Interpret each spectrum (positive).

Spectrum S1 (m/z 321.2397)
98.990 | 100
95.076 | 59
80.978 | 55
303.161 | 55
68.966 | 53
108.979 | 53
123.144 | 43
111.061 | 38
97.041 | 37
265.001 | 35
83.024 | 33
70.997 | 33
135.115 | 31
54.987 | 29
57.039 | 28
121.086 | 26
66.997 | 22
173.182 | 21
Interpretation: Formula: undetermined. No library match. Elutes at 18.0 min.

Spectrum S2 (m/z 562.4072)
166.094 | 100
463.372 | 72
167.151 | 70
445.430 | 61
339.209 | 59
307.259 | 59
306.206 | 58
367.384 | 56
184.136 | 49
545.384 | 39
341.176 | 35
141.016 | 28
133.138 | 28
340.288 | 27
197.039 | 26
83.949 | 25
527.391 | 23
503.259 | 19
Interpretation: The ion is C31H57NNaO6+. A better scan would help confirm this. Some main peaks are unassigned, so the spectrum may be mixed. Elutes at 18.0 min.

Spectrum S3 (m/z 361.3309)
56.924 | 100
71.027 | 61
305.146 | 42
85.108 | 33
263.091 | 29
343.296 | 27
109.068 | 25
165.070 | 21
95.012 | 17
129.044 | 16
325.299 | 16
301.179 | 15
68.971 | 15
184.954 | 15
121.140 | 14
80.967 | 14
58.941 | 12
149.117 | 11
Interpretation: Formula: undetermined. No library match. Elutes at 18.0 min.

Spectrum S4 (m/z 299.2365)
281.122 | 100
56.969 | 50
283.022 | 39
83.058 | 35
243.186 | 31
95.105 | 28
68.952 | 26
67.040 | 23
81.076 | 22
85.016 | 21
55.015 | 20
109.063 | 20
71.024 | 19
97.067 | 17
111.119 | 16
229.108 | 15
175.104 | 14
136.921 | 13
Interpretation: Formula: undetermined. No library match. Elutes at 18.0 min.

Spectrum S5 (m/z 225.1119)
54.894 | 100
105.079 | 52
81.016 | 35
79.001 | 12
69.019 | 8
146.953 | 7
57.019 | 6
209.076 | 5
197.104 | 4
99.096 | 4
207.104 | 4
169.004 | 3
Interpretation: The ion is C12H17O4+. A better scan would help confirm this. Elutes at 18.0 min.

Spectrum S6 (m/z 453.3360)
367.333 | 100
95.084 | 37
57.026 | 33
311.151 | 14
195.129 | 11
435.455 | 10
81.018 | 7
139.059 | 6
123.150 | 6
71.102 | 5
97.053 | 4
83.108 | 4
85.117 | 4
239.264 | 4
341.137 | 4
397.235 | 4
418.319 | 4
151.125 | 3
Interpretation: Best ion formula, uncertain: C30H45O3+. Elutes at 18.0 min.

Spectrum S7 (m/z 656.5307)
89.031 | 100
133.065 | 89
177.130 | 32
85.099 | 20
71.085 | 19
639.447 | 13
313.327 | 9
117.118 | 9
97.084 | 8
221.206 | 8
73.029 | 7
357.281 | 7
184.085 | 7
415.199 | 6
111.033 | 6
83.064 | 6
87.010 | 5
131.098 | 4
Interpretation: The ion is C34H74NO10+. A better scan would help confirm this. Some main peaks are unassigned, so the spectrum may be mixed. Elutes at 18.1 min.

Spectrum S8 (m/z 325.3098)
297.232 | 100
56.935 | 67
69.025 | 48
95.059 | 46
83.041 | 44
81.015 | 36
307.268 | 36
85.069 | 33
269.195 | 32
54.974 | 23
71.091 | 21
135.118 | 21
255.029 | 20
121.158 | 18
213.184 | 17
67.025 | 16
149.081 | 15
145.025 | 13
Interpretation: Formula: undetermined. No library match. Elutes at 18.1 min.

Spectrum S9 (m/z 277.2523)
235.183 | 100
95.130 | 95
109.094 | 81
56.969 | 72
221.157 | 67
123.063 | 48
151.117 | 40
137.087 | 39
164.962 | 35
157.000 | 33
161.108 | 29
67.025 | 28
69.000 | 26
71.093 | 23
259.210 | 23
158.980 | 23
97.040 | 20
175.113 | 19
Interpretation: The ion is C19H33O+. A better scan would help confirm this. Some main peaks are unassigned, so the spectrum may be mixed. Elutes at 18.1 min.

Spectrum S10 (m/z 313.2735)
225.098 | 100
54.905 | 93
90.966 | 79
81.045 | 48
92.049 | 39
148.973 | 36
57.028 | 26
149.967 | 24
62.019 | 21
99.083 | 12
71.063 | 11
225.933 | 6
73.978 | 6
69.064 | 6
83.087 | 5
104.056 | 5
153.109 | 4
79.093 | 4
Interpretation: Formula: undetermined. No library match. Elutes at 18.1 min.

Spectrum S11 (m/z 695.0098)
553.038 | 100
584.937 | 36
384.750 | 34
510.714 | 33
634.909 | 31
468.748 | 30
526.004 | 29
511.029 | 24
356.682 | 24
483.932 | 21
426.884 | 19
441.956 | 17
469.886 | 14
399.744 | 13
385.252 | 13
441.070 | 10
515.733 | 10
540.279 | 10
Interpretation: Likely inorganic or metal-containing ion. (p = 0.65). Elutes at 18.1 min.

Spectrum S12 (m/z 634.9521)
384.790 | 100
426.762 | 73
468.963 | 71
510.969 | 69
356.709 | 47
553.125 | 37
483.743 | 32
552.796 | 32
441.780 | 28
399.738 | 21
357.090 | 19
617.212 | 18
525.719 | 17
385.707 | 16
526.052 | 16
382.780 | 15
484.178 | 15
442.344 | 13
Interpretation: Likely inorganic or metal-containing ion. (p = 0.65). Elutes at 18.1 min.

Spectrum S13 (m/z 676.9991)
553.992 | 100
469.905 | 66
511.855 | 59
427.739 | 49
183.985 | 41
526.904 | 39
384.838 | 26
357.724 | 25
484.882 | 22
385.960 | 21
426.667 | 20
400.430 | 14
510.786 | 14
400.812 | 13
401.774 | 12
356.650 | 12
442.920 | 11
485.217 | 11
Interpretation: Likely inorganic or metal-containing ion. (p = 0.65). Elutes at 18.1 min.

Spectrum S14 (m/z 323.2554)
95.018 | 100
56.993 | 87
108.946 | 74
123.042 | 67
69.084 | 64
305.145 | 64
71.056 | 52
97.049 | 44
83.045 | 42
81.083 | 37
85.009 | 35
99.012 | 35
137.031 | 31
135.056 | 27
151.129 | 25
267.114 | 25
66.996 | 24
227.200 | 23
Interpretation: Best ion formula, uncertain: C18H36NaO3+. This ion alone may not settle the call. Elutes at 18.1 min.

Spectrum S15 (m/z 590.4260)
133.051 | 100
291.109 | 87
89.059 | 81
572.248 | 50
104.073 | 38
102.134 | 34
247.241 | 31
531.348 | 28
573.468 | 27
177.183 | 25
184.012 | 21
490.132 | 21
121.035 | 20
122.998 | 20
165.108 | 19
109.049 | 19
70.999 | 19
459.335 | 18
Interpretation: Formula: undetermined. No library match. Elutes at 18.1 min.

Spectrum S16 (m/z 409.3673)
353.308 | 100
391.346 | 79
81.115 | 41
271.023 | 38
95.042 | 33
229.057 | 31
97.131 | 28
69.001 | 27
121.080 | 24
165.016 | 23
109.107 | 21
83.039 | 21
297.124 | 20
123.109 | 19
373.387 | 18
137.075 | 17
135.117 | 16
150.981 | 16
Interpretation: Formula: undetermined. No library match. Elutes at 18.1 min.

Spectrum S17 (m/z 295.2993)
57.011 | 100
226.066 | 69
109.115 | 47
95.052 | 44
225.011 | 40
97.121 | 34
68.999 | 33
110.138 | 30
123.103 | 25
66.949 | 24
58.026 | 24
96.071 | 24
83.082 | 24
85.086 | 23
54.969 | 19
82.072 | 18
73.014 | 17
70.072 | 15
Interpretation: The ion is C20H39O+. A better scan would help confirm this. Some main peaks are unassigned, so the spectrum may be mixed. Elutes at 18.1 min.

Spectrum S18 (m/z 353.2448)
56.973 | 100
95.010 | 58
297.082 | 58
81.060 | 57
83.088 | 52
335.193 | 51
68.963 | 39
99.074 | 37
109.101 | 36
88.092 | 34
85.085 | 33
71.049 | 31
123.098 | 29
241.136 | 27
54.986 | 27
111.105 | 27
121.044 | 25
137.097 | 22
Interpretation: Best ion formula, uncertain: C22H34NaO2+. This ion alone may not settle the call. Elutes at 18.1 min.

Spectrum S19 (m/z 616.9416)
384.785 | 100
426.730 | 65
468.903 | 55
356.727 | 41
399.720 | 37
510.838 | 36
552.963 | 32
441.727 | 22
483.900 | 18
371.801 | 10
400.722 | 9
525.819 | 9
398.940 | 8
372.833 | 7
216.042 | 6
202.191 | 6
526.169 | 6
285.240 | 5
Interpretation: Likely inorganic or metal-containing ion. (p = 0.65). Elutes at 18.1 min.

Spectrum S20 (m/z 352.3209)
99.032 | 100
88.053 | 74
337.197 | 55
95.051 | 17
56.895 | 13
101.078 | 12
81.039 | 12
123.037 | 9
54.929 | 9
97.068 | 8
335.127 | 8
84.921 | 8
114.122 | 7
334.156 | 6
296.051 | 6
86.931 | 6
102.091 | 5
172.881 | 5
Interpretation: Best ion formula, uncertain: C22H42NO2+. Elutes at 18.1 min.

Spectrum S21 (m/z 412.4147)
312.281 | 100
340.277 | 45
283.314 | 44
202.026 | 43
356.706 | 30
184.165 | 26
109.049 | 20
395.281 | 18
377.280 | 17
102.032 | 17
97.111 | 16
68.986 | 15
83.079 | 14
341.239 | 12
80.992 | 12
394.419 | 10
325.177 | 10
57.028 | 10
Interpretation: Best ion formula, uncertain: C26H54NO2+. Some main peaks are unassigned, so the spectrum may be mixed. Elutes at 18.1 min.

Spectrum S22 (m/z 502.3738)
337.222 | 100 C16H33O7+
88.079 | 38
359.120 | 8
119.010 | 8
133.131 | 7
291.253 | 7 C16H35O4+
361.170 | 6
308.265 | 6
159.053 | 5
243.126 | 5
484.258 | 5
485.396 | 4
467.253 | 4
159.977 | 4
382.244 | 4
73.987 | 3
209.061 | 3
446.210 | 3
Interpretation: Best ion formula, uncertain: C27H52NO7+. (p = 0.54). Elutes at 18.1 min.

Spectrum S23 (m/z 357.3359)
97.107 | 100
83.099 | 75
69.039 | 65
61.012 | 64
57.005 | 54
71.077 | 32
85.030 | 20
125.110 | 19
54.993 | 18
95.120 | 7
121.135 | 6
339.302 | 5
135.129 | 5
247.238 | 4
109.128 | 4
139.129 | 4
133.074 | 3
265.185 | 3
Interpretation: The ion is C22H45O3+. A better scan would help confirm this. Some main peaks are unassigned, so the spectrum may be mixed. Elutes at 18.1 min.

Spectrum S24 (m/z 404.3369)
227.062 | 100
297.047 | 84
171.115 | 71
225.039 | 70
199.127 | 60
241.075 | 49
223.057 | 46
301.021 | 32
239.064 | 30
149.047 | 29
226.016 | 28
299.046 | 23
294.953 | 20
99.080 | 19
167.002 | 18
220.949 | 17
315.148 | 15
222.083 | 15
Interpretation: Formula: undetermined. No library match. Elutes at 18.1 min.

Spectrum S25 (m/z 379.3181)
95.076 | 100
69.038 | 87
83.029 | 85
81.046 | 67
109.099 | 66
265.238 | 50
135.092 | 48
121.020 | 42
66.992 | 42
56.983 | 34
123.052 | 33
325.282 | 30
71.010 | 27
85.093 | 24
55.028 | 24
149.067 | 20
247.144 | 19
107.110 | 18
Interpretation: The ion is C22H44NaO3+. This ion alone may not settle the call. Some main peaks are unassigned, so the spectrum may be mixed. Elutes at 18.1 min.

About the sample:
Organism: Homo sapiens
Instrument: Orbitrap Eclipse
Material: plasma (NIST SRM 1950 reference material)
Method: MS/MS in quadrupole linear ion trap
Study: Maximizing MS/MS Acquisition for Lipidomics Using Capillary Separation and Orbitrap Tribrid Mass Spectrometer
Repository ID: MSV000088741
